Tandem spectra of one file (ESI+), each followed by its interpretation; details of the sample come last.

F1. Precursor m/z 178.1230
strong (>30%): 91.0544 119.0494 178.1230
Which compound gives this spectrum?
The ion is C11H16NO+. RT 917 s.
Chance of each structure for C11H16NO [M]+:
0.28 trimethyl(phenacyl)azanium, C[N+](C)(C)CC(=O)c1ccccc1
0.18 (2-formylphenyl)methyl-trimethylazanium, C[N+](C)(C)Cc1ccccc1C=O
0.13 [(E)-2-(4-hydroxyphenyl)ethenyl]-trimethylazanium, C[N+](C)(C)C=Cc1ccc(O)cc1
0.05 trimethyl-(4-methylbenzoyl)azanium, Cc1ccc(C(=O)[N+](C)(C)C)cc1
0.36 something else
Fragment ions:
m/z 91.0544 C7H7+ (C4H9NO lost)
m/z 119.0494 C8H7O+ (C3H9N lost)
m/z 178.1230 C11H16NO+ precursor

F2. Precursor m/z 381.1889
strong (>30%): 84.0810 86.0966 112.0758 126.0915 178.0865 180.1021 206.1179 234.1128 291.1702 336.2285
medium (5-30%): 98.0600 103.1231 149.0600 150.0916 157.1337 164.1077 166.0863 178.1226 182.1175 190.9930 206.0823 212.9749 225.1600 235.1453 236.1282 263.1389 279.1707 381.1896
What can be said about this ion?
Small ions: 164.1077 C10H14NO+, 150.0916 C9H12NO+, 126.0915 C7H12NO+, 103.1231 C5H15N2+, 86.0966 C5H12N+, 84.0810 C5H10N+. Commonly read as 86.0966 (leucine or isoleucine immonium), 84.0810 (lysine or pipecolate immonium), though other structures fit. RT 928 s.

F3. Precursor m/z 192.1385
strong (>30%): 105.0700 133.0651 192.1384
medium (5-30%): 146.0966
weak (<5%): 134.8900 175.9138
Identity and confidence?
C12H18NO+; most likely C12H17NO as [M+H]+. No structure assigned. RT 919 s.
Fragment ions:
m/z 105.0700 C8H9+ (C4H9NO lost)
m/z 133.0651 C9H9O+ (C3H9N lost)
m/z 146.0966 C10H12N+ (C2H6O lost)
m/z 192.1384 C12H18NO+ precursor

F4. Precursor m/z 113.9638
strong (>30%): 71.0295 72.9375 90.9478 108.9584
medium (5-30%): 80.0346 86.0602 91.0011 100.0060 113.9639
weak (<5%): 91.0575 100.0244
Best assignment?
Reads as iron adduct ion (FeC2H4NO+). RT 932 s.

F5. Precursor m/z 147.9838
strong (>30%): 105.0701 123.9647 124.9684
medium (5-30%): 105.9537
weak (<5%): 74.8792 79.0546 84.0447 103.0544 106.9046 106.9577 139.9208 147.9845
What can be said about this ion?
Likely inorganic or metal-containing ion. RT 916 s.

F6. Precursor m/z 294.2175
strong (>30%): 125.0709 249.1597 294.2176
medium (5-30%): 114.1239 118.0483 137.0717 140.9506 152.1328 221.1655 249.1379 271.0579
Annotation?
Tentative formulas, best first: C16H28N3O2+ (score 0.52, explains 57%). Under C16H28N3O2+: fragment formulas: 249.1597 C14H21N2O2+, 221.1655 C13H21N2O+, 137.0717 C7H9N2O+, 125.0709 C6H9N2O+. Precursor loses C2H7N to 249.1597. RT 896 s.

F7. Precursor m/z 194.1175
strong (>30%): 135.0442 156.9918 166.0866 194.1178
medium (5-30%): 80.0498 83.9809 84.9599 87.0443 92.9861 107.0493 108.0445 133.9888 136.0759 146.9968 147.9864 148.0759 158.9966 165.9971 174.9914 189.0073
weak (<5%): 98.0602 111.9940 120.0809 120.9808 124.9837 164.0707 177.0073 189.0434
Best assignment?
C11H16NO2+; most likely C11H15NO2 as [M+H]+. No structure assigned. RT 930 s.
Fragment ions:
m/z 80.0498 C5H6N+ (C6H10O2 lost)
m/z 87.0443 C4H7O2+ (C7H9N lost)
m/z 98.0602 C5H8NO+ (C6H8O lost)
m/z 107.0493 C7H7O+ (C4H9NO lost)
m/z 108.0445 C6H6NO+ (C5H10O lost)
m/z 120.0809 C8H10N+ (C3H6O2 lost)
m/z 135.0442 C8H7O2+ (C3H9N lost)
m/z 136.0759 C8H10NO+ (C3H6O lost)
m/z 148.0759 C9H10NO+ (C2H6O lost)
m/z 166.0866 C9H12NO2+ (C2H4 lost)
m/z 194.1178 C11H16NO2+ precursor

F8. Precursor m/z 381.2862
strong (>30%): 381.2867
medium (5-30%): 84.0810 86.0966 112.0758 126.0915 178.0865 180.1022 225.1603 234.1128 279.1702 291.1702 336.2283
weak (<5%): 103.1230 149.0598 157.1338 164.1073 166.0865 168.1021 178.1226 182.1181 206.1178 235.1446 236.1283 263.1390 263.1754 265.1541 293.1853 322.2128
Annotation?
Tentative formulas, best first: C20H37N4O3+ (score 0.11, explains 79%). Precursor loses C2H7N to 336.2283. Small ions: 164.1073 C10H14NO+, 157.1338 C8H17N2O+, 103.1230 C5H15N2+, 86.0966 C5H12N+, 84.0810 C5H10N+. Commonly read as 86.0966 (leucine or isoleucine immonium), 84.0810 (lysine or pipecolate immonium), though other structures fit. RT 929 s.

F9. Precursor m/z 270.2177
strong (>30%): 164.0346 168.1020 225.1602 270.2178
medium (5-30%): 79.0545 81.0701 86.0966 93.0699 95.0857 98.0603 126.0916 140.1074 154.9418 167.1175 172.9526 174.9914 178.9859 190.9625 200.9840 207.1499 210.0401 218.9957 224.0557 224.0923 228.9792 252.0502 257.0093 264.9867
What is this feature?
C14H28N3O2+; most likely C14H27N3O2 as [M+H]+. No structure assigned. This scan alone may not settle the call. RT 931 s.
Fragment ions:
m/z 79.0545 C6H7+ (C8H21N3O2 lost)
m/z 81.0701 C6H9+ (C8H19N3O2 lost)
m/z 86.0966 C5H12N+ (C9H16N2O2 lost)
m/z 93.0699 C7H9+ (C7H19N3O2 lost)
m/z 95.0857 C7H11+ (C7H17N3O2 lost)
m/z 98.0603 C5H8NO+ (C9H20N2O lost)
m/z 126.0916 C7H12NO+ (C7H16N2O lost)
m/z 140.1074 C8H14NO+ (C6H14N2O lost)
m/z 167.1175 C9H15N2O+ (C5H13NO lost)
m/z 168.1020 C9H14NO2+ (C5H14N2 lost)
m/z 207.1499 C12H19N2O+ (C2H9NO lost)
m/z 225.1602 C12H21N2O2+ (C2H7N lost)
m/z 270.2178 C14H28N3O2+ precursor

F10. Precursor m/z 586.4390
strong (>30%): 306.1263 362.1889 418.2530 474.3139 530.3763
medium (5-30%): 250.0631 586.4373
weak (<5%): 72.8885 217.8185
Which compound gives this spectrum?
C36H61NO3P+; most likely C36H60NO3P as [M+H]+. No structure assigned. Class: Benzene and substituted derivatives. RT 910 s.
Chance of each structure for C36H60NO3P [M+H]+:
0.11 CCCCN(CCCC)P(=O)(Oc1ccc(C(C)(C)C)cc1C(C)(C)C)Oc1ccc(C(C)(C)C)cc1C(C)(C)C (in silico)
0.03 CC(C)(C)c1cc(C(C)(C)C)c(OP(N)(=O)Oc2c(C(C)(C)C)cc(C(C)(C)C)cc2C(C)(C)C)c(C(C)(C)C)c1 (in silico)
0.86 something else
Fragment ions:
m/z 250.0631 C12H13NO3P+
m/z 306.1263 C16H21NO3P+
m/z 362.1889 C20H29NO3P+
m/z 418.2530 C24H37NO3P+ (C12H24 lost)
m/z 474.3139 C28H45NO3P+ (C8H16 lost)
m/z 530.3763 C32H53NO3P+ (C4H8 lost)
m/z 586.4373 C36H61NO3P+ precursor

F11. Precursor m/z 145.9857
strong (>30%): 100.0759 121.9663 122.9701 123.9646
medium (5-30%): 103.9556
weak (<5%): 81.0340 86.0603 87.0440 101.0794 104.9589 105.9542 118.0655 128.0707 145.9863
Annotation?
Likely inorganic or metal-containing ion. RT 914 s.

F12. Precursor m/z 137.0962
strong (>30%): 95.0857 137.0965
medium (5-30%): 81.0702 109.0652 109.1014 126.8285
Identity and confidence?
C9H13O+; most likely C9H12O as [M+H]+. No structure assigned. RT 898 s.
Chance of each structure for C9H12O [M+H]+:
0.23 2-cyclohex-2-en-1-ylidenepropanal, CC(C=O)=C1C=CCCC1
0.06 6-methyl-2,3,6,7-tetrahydro-1-benzofuran, CC1C=CC2=C(C1)OCC2
0.05 5,5-dimethylcyclohexa-1,3-diene-1-carbaldehyde, CC1(C)C=CC=C(C=O)C1
0.66 something else
Fragment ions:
m/z 81.0702 C6H9+ (C3H4O lost)
m/z 95.0857 C7H11+ (C2H2O lost)
m/z 109.0652 C7H9O+ (C2H4 lost)
m/z 109.1014 C8H13+ (CO lost)
m/z 137.0965 C9H13O+ precursor

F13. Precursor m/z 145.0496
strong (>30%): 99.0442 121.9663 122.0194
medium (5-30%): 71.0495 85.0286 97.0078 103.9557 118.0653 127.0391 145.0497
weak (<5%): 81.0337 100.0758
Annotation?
The ion is C6H9O4+. Much of the strong signal is not assigned to this ion. RT 932 s.

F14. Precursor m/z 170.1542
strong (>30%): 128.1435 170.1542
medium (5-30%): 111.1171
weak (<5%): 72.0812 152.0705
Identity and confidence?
C10H20NO+; most likely C10H19NO as [M+H]+. No structure assigned. RT 922 s.
Chance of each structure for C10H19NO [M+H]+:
0.12 N-oct-7-enylacetamide, C=CCCCCCCNC(C)=O
0.88 something else
Fragment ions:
m/z 111.1171 C8H15+ (C2H5NO lost)
m/z 128.1435 C8H18N+ (C2H2O lost)
m/z 170.1542 C10H20NO+ precursor

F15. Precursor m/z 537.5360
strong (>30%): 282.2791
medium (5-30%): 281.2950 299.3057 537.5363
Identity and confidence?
[M+H]+ of C34H68N2O2; probably N-[2-(hexadecanoylamino)ethyl]hexadecanamide, CCCCCCCCCCCCCCCC(=O)NCCNC(=O)CCCCCCCCCCCCCCC or a near isomer. Class: Fatty Acyls. RT 892 s.
Chance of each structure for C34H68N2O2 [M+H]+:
0.73 N-[2-(hexadecanoylamino)ethyl]hexadecanamide, CCCCCCCCCCCCCCCC(=O)NCCNC(=O)CCCCCCCCCCCCCCC
0.04 2-hexyl-N-[2-(2-hexyldecanoylamino)ethyl]decanamide, CCCCCCCCC(CCCCCC)C(=O)NCCNC(=O)C(CCCCCC)CCCCCCCC
0.23 something else
Fragment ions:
m/z 281.2950 C18H37N2+
m/z 282.2791 C18H36NO+
m/z 299.3057 C18H39N2O+
m/z 537.5363 C34H69N2O2+ precursor

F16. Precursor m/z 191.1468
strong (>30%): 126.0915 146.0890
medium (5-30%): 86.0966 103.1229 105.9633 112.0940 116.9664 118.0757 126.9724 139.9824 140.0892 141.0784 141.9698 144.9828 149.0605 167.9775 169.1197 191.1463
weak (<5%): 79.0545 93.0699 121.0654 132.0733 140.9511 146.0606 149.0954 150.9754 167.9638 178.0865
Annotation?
Precursor loses C2H7N to 146.0890. RT 930 s.

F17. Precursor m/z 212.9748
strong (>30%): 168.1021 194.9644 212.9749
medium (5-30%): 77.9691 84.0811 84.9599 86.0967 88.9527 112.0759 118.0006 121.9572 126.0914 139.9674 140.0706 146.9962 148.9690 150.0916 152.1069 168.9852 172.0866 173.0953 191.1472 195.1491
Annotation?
Likely inorganic or metal-containing ion. This scan alone may not settle the call. RT 929 s.

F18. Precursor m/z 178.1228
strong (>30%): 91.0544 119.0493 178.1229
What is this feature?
The ion is C11H16NO+. RT 925 s.
Chance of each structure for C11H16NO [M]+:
0.28 trimethyl(phenacyl)azanium, C[N+](C)(C)CC(=O)c1ccccc1
0.18 (2-formylphenyl)methyl-trimethylazanium, C[N+](C)(C)Cc1ccccc1C=O
0.13 [(E)-2-(4-hydroxyphenyl)ethenyl]-trimethylazanium, C[N+](C)(C)C=Cc1ccc(O)cc1
0.05 trimethyl-(4-methylbenzoyl)azanium, Cc1ccc(C(=O)[N+](C)(C)C)cc1
0.36 something else
Fragment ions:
m/z 91.0544 C7H7+ (C4H9NO lost)
m/z 119.0493 C8H7O+ (C3H9N lost)
m/z 178.1229 C11H16NO+ precursor

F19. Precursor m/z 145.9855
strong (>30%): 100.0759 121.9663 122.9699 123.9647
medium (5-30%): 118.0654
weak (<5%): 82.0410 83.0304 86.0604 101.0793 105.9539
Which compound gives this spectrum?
Likely inorganic or metal-containing ion. RT 893 s.

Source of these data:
Species: Solanum lycopersicum
Mass spectrometer: Q Exactive
Sample: material: Core; method: Scherzo column, positive ESI, Q Exactive; extract: methanol-water (1:1)
Data set: Tomato Endophyte Positive Mode
